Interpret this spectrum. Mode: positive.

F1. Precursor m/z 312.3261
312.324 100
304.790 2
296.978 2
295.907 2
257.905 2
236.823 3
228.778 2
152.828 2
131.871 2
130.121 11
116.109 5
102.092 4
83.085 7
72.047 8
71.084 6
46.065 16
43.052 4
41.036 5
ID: Likely formula C20H41NO ([M+H]+, ion C20H42NO+). It comes off at 3.7 min.

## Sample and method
Preparation in this study: Urine frozen at -80 C; analysed by Q-TOF LC-MS/MS in positive mode; pooled group samples injected at two volumes.
Method: Q-TOF LC-MS/MS positive mode
Run type: pooled QC
Study: Metabolomics Workbench ST000329 - GNPS - Minimal change disease and focal segmental sclerosis in urine
Keywords: Metabolomics Workbench, ST000329, Metabolomics
Accession: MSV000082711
